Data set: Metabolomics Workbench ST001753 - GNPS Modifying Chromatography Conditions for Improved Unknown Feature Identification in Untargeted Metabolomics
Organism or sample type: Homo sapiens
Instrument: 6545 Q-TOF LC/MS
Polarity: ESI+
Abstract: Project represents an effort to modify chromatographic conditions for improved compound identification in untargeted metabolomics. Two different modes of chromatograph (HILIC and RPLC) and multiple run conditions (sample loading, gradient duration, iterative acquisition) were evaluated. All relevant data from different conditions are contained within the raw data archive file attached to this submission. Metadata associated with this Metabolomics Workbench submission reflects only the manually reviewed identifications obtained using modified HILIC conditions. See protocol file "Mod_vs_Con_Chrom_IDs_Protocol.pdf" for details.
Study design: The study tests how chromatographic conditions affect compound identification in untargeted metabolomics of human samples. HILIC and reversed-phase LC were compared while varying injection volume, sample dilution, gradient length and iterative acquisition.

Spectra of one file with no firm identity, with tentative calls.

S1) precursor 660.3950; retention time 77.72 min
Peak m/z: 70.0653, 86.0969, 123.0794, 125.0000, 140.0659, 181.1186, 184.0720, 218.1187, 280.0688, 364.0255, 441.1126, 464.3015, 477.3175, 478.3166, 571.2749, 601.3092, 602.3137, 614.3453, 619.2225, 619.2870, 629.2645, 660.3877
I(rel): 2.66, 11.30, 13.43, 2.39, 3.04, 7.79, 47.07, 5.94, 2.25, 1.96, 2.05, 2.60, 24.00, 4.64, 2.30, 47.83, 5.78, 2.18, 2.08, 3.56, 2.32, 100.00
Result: Fragments with one fitting formula: 86.0969 C5H12N+, 70.0653 C4H8N+.

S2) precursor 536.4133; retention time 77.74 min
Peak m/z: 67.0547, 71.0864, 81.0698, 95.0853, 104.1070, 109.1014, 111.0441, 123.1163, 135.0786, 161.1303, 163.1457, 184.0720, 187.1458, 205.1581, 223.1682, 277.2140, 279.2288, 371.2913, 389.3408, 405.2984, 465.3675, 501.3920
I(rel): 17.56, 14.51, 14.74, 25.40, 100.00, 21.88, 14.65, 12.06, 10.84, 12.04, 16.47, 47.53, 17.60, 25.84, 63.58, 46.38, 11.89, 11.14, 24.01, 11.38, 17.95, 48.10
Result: Fragments with one fitting formula: 123.1163 C9H15+, 109.1014 C8H13+, 104.1070 C5H14NO+, 95.0853 C7H11+, 81.0698 C6H9+, 71.0864 C5H11+, 67.0547 C5H7+.

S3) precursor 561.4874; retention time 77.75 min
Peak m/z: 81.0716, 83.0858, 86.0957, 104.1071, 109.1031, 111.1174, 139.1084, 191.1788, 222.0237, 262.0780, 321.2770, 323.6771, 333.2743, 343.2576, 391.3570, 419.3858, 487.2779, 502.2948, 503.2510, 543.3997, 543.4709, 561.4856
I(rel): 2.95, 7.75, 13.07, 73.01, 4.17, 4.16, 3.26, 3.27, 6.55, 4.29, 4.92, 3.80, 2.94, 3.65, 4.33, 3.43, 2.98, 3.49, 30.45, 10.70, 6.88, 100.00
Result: Fragments with one fitting formula: 111.1174 C8H15+, 104.1071 C5H14NO+, 86.0957 C5H12N+, 83.0858 C6H11+.

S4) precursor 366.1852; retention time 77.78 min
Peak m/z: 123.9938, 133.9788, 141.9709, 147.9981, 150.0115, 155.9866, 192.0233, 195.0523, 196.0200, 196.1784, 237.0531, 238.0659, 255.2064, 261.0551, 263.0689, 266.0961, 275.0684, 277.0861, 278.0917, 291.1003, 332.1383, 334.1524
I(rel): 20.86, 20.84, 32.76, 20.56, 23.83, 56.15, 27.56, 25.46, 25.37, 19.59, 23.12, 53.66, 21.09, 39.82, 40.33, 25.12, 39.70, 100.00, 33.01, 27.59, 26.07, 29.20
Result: Not annotated.

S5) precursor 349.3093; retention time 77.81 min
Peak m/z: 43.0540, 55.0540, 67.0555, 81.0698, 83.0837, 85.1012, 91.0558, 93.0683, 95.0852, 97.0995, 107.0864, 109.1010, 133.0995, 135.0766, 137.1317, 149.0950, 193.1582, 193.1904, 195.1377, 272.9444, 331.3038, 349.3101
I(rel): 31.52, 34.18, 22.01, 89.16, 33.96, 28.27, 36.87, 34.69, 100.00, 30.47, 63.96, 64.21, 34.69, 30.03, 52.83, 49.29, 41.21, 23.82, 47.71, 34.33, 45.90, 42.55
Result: Best ion formula, uncertain: C23H41O2+. (p = 0.89).
Peak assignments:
- 349.3101 = C23H41O2+ (precursor)
- 195.1377 = C12H19O2+
- 193.1582 = C13H21O+
- 149.0950 = C10H13O+
- 137.1317 = C10H17+
- 109.1010 = C8H13+
- 107.0864 = C8H11+
- 95.0852 = C7H11+
- 85.1012 = C6H13+
- 81.0698 = C6H9+
- 55.0540 = C4H7+
- 43.0540 = C3H7+

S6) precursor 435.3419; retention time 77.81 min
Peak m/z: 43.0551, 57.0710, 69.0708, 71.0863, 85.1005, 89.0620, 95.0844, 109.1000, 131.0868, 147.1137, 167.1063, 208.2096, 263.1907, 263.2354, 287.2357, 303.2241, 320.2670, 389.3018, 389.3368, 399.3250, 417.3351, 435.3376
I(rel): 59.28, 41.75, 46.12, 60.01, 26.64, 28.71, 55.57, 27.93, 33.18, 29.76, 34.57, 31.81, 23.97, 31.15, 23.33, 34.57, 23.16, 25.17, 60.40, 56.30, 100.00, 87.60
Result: Precursor loses CH2O2 to 389.3368. Fragments with one fitting formula: 85.1005 C6H13+, 71.0863 C5H11+, 69.0708 C5H9+, 57.0710 C4H9+, 43.0551 C3H7+.

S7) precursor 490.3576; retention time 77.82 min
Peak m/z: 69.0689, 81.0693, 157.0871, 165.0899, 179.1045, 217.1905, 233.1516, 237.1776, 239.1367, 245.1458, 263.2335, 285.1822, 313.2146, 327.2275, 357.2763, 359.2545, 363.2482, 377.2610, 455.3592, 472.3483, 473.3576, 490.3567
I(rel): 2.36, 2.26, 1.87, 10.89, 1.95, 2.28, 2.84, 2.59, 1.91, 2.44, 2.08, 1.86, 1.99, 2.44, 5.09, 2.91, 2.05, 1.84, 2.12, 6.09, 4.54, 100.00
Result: Precursor loses H2O to 472.3483. Fragments with one fitting formula: 81.0693 C6H9+, 69.0689 C5H9+.

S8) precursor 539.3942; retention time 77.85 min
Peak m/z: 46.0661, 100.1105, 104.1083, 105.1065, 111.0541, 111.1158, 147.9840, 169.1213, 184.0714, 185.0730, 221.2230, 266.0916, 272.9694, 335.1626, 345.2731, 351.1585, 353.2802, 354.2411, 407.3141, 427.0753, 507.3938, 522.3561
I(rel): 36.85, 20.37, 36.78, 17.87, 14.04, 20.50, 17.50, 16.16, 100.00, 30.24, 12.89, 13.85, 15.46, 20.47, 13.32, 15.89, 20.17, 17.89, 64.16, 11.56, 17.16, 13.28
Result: Fragments with one fitting formula: 111.1158 C8H15+, 46.0661 C2H8N+.

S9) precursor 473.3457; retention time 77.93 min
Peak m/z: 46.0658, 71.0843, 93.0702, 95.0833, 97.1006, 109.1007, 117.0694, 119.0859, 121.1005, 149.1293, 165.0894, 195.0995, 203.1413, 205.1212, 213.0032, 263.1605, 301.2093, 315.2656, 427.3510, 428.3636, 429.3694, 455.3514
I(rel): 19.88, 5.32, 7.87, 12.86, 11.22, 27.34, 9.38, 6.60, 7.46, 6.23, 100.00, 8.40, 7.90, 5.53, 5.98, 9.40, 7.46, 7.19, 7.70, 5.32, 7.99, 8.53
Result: Fragments with one fitting formula: 121.1005 C9H13+, 119.0859 C9H11+, 117.0694 C9H9+, 109.1007 C8H13+, 97.1006 C7H13+, 93.0702 C7H9+, 71.0843 C5H11+, 46.0658 C2H8N+.

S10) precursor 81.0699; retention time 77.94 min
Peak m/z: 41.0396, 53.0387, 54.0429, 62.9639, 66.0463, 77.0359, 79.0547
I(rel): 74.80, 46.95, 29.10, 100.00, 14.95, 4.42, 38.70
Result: Best ion formula, uncertain: C6H9+.

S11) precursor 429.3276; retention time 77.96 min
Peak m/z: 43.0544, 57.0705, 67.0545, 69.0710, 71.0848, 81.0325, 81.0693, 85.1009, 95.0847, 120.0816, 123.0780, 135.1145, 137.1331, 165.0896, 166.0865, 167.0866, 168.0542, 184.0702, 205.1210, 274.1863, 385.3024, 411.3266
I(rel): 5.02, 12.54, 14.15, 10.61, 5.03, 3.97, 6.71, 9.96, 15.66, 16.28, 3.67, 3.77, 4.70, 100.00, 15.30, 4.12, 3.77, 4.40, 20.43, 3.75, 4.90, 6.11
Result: Fragments with one fitting formula: 120.0816 C8H10N+, 85.1009 C6H13+, 81.0693 C6H9+, 71.0848 C5H11+, 69.0710 C5H9+, 67.0545 C5H7+, 57.0705 C4H9+, 43.0544 C3H7+.

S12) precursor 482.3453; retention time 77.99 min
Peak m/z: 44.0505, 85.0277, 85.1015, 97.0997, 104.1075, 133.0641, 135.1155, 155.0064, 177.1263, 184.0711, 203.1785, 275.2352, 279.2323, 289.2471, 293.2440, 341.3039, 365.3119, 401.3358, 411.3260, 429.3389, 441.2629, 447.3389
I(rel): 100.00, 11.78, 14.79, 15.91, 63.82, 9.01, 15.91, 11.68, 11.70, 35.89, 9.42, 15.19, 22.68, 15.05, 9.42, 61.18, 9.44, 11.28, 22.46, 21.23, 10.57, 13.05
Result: Fragments with one fitting formula: 104.1075 C5H14NO+, 85.1015 C6H13+, 44.0505 C2H6N+.

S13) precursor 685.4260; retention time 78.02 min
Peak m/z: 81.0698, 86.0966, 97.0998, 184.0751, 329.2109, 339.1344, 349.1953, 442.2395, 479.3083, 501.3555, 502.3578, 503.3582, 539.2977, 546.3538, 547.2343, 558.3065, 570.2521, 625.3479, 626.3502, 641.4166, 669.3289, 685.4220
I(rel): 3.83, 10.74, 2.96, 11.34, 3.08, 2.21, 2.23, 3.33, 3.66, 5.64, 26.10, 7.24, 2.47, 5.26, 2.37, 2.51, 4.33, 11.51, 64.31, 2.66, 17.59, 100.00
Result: Precursor loses C3H9N to 626.3502. Fragments with one fitting formula: 86.0966 C5H12N+, 81.0698 C6H9+.

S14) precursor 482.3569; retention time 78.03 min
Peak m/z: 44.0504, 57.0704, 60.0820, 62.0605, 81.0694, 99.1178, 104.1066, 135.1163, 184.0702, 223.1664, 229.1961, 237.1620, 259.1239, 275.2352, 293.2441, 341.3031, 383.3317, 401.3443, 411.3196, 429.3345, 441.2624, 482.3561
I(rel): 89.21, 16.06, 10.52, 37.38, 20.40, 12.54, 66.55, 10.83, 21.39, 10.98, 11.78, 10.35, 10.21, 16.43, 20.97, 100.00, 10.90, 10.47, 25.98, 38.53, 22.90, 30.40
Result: Fragments with one fitting formula: 135.1163 C10H15+, 104.1066 C5H14NO+, 99.1178 C7H15+, 81.0694 C6H9+, 62.0605 C2H8NO+, 57.0704 C4H9+, 44.0504 C2H6N+.

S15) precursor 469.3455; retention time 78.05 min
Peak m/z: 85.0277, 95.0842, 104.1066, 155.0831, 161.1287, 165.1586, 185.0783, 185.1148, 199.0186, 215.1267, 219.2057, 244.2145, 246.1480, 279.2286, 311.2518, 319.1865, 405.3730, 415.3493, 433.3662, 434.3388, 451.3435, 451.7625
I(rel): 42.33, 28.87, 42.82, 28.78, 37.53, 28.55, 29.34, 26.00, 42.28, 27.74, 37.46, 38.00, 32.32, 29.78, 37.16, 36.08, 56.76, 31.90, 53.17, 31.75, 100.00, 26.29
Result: Precursor loses HCl to 433.3662. Fragments with one fitting formula: 104.1066 C5H14NO+.
